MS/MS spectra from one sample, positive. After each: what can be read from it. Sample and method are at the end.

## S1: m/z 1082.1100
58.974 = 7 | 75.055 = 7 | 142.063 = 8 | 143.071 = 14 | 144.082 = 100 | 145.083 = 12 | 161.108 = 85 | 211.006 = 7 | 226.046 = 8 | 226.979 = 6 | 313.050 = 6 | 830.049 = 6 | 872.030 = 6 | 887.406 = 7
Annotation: Fragments with one fitting formula: 144.082 C10H10N+, 75.055 C2H7N2O+. No confident formula. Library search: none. Eluted at 88 s.

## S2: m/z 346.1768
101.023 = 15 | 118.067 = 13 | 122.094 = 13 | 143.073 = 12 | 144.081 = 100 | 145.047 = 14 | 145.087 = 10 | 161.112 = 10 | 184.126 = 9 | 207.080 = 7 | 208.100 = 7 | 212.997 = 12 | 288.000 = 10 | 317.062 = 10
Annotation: Fragments with one fitting formula: 144.081 C10H10N+, 101.023 C4H5O3+. No confident formula. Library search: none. Eluted at 251 s.

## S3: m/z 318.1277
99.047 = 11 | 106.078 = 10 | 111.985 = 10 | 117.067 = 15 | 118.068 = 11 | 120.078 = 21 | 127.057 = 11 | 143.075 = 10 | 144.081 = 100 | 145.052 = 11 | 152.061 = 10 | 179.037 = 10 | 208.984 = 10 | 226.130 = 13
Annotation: Fragments with one fitting formula: 144.081 C10H10N+. No confident formula. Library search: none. Eluted at 260 s.

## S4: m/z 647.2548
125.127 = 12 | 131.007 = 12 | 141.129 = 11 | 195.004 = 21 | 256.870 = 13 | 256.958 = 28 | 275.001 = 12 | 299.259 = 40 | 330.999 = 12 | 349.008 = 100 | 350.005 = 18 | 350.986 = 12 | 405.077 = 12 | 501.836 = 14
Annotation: Fragments with one fitting formula: 141.129 C9H17O+. No confident formula. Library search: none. Eluted at 352 s.

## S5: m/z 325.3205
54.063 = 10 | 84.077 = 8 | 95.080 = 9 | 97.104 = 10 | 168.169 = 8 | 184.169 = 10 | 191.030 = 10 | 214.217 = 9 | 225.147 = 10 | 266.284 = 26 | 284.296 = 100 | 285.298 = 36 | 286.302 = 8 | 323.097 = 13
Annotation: Best ion formula, uncertain: C20H41N2O+. The call may need more than this one scan. Eluted at 602 s.
Peak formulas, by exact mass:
- 184.169 C11H22NO+
- 214.217 C13H28NO+
- 266.284 C18H36N+ (loss of C2H5NO)
- 284.296 C18H38NO+ (loss of C2H3N)

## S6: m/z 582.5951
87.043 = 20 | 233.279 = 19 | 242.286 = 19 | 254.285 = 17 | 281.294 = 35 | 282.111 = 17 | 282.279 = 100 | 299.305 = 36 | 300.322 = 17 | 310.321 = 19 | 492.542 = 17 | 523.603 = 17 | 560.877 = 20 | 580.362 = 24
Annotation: Best ion formula, uncertain: C36H76N3O2+. Another ion of the same compound would help confirm this. Eluted at 633 s.

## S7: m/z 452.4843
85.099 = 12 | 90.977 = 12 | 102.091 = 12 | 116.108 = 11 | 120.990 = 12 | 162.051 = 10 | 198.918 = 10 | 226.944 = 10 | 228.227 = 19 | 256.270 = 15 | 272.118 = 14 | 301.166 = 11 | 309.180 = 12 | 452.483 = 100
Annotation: Best ion formula, uncertain: C30H62NO+. This scan alone may not settle the call. Eluted at 683 s.

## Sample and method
Source given for the study: Homo sapiens
Mass spectrometer: maXis
Preparation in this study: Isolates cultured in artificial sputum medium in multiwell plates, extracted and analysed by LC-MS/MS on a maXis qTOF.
Medium: artificial sputum medium
Material: culture
Data set: CF Strains ASM Media
